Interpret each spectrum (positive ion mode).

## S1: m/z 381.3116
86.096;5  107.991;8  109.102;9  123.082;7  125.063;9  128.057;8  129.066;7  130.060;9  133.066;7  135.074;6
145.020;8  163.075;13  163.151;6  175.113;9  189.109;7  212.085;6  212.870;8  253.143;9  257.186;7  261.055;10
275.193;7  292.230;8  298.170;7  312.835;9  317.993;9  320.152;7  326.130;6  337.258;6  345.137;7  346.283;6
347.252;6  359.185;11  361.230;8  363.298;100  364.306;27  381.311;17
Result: Tentative composition C22H41N2O3+. (p = 0.80). Retention time: 207 s.
Annotated peaks: 381.311 C22H41N2O3+ precursor | 364.306 C22H40N2O2+• | 363.298 C22H39N2O2+ (loss of H2O) | 163.075 C10H11O2+ | 129.066 C5H9N2O2+ | 109.102 C8H13+ | 86.096 C5H12N+

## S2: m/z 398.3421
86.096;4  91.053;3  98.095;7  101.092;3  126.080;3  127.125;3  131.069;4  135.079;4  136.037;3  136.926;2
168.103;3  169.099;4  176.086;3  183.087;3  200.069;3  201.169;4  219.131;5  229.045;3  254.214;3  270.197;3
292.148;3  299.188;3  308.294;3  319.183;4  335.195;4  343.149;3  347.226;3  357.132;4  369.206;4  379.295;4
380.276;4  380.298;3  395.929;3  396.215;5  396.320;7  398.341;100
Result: Composition C27H44NO+; not identified further. This scan alone may not settle the call. Retention time: 203 s.

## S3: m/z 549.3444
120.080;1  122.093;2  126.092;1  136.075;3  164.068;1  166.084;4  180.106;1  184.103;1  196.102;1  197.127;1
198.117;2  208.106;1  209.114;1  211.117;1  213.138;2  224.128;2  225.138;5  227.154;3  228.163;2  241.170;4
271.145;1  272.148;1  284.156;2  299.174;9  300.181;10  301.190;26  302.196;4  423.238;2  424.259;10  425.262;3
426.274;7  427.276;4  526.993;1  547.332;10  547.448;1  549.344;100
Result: Tentative composition C32H45N4O4+. (p = 0.56). Retention time: 182 s.
Annotated peaks: 549.344 C32H45N4O4+ precursor | 426.274 C25H36N3O3+ (loss of C7H9NO) | 424.259 C27H36O4+• | 423.238 C24H31N4O3+ (loss of C8H14O) | 301.190 C18H25N2O2+ | 299.174 C18H23N2O2+ | 241.170 C16H21N2+ | 227.154 C15H19N2+ | 225.138 C15H17N2+ | 224.128 C12H18NO3+ | 213.138 C14H17N2+ | 211.117 C9H15N4O2+ | 166.084 C7H10N4O+• | 136.075 C8H10NO+ | 120.080 C8H10N+

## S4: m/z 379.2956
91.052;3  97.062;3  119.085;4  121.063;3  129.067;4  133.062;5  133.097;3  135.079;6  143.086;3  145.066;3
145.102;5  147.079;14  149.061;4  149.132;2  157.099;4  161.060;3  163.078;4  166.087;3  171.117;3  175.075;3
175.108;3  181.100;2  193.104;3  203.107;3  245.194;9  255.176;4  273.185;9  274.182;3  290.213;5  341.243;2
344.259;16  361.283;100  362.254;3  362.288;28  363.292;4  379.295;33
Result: Tentative composition C22H39N2O3+. This scan alone may not settle the call. (p = 0.77). Retention time: 195 s.
Annotated peaks: 379.295 C22H39N2O3+ precursor | 361.283 C22H37N2O2+ (loss of H2O) | 147.079 C10H11O+ | 119.085 C9H11+

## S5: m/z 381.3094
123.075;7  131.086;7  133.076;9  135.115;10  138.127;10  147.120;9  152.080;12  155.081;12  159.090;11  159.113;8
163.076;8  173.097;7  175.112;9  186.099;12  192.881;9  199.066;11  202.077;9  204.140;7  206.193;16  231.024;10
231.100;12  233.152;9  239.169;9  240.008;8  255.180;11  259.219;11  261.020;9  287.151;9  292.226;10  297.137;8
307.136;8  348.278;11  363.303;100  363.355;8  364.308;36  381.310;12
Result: Tentative composition C22H41N2O3+. This scan alone may not settle the call. Retention time: 206 s.

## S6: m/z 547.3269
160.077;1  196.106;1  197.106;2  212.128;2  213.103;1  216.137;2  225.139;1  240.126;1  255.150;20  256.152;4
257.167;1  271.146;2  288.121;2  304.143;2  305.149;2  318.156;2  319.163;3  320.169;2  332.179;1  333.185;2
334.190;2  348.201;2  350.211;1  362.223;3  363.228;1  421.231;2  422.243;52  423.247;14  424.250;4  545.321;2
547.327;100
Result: Ion C32H43N4O4+, likely [M+H]+ of C32H42N4O4; structure open. (p = 0.77). Retention time: 208 s.
Annotated peaks: 422.243 C25H32N3O3+ (loss of C7H11NO) | 333.185 C23H25O2+ | 319.163 C17H23N2O4+ | 212.128 C11H18NO3+

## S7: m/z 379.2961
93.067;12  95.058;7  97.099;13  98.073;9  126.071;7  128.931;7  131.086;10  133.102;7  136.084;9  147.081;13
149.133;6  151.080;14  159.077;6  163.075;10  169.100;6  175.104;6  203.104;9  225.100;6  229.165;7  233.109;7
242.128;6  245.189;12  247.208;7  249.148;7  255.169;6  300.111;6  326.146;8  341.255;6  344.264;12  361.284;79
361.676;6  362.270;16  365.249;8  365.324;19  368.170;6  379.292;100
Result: Tentative composition C22H39N2O3+. This scan alone may not settle the call. (p = 0.79). Retention time: 196 s.
Annotated peaks: 379.292 C22H39N2O3+ precursor | 361.284 C22H37N2O2+ (loss of H2O) | 255.169 C13H23N2O3+ (loss of C9H16) | 249.148 C15H21O3+ (loss of C7H18N2) | 245.189 C17H25O+ (loss of C5H14N2O2) | 169.100 C13H13+ | 163.075 C10H11O2+ | 131.086 C10H11+

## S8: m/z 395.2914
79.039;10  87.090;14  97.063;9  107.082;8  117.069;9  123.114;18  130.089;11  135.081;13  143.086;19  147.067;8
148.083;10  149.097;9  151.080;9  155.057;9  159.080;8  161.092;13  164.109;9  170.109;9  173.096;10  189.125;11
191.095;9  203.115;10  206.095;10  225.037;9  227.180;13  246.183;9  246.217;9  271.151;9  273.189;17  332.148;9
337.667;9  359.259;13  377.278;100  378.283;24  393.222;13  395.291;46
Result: Tentative composition C22H39N2O4+. This scan alone may not settle the call. Retention time: 191 s.

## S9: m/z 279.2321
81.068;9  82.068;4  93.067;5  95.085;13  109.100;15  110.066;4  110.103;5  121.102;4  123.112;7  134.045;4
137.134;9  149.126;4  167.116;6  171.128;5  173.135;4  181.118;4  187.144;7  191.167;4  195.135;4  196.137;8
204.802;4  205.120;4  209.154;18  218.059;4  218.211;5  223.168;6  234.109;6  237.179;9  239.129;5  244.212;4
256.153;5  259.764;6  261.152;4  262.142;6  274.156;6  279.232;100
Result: Composition C18H31O2+; not identified further. Retention time: 200 s.

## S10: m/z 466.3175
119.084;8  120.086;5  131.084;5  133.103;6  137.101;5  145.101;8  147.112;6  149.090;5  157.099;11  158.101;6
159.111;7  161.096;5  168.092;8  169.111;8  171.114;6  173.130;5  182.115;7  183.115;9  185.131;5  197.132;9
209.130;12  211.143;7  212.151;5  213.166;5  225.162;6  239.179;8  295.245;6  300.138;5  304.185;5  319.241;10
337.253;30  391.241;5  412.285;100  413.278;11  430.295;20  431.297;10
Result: Composition C26H44NO6+; not identified further. Retention time: 190 s.

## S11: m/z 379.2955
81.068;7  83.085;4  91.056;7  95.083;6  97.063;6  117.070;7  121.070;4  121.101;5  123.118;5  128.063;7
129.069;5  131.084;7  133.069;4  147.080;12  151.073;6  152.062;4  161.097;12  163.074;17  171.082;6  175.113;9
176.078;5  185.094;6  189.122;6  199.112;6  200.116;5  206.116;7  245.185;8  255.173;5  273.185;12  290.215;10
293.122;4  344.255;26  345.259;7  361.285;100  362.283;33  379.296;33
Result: Tentative composition C22H39N2O3+. This scan alone may not settle the call. (p = 0.79). Retention time: 193 s.
Annotated peaks: 379.296 C22H39N2O3+ precursor | 361.285 C22H37N2O2+ (loss of H2O) | 245.185 C12H25N2O3+ (loss of C10H14) | 206.116 C12H16NO2+ (loss of C10H23NO) | 189.122 C8H17N2O3+ (loss of C14H22) | 147.080 C10H11O+ | 129.069 C10H9+ | 121.101 C9H13+ | 117.070 C9H9+ | 97.063 C6H9O+ | 83.085 C6H11+

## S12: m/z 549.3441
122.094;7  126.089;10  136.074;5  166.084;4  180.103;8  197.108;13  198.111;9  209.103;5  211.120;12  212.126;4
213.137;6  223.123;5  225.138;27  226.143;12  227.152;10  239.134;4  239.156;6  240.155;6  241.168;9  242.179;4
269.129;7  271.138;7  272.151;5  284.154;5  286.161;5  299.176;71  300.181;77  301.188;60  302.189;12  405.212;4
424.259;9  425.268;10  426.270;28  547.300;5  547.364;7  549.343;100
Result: Composition C32H45N4O4+; not identified further. This scan alone may not settle the call. Retention time: 186 s.

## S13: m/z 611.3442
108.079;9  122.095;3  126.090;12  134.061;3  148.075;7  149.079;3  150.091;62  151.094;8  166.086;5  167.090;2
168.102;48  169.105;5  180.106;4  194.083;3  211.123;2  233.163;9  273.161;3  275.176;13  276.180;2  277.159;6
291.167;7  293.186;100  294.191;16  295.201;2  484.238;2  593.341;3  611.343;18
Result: Tentative composition C33H47N4O7+. (p = 0.85). Retention time: 190 s.
Annotated peaks: 611.343 C33H47N4O7+ precursor | 293.186 C16H25N2O3+ | 233.163 C14H21N2O+ | 168.102 C9H14NO2+ | 166.086 C9H12NO2+ | 150.091 C9H12NO+ | 148.075 C9H10NO+ | 126.090 C7H12NO+ | 108.079 C7H10N+

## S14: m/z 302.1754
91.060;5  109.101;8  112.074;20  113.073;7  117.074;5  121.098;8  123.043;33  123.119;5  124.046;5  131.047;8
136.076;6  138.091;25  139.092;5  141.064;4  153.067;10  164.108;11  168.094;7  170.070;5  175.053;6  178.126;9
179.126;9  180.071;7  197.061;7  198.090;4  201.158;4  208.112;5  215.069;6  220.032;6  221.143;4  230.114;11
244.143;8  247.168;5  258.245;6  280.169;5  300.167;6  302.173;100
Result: Tentative composition C18H24NO3+. Retention time: 196 s.

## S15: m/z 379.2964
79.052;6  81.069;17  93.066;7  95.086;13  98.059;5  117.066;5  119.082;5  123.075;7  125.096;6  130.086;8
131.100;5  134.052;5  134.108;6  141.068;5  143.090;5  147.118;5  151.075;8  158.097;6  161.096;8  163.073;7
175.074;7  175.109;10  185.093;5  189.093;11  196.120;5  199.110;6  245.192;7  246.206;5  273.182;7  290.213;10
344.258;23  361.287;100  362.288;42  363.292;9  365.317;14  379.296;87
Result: Tentative composition C22H39N2O3+. This scan alone may not settle the call. Retention time: 195 s.

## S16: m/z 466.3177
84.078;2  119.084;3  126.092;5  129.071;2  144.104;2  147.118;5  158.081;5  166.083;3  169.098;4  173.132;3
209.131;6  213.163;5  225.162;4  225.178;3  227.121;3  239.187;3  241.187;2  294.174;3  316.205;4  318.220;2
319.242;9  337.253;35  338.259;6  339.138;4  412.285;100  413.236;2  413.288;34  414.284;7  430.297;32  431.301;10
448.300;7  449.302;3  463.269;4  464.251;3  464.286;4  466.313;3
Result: Composition C26H44NO6+; not identified further. Retention time: 191 s.

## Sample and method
Organism: Homo sapiens
Acquired on: maXis
Sample: material: feces; method: reverse phase C18, ESI positive, maXis II; clinical group: liver cirrhosis; extract: methanol-water (1:1)
Project: twin study
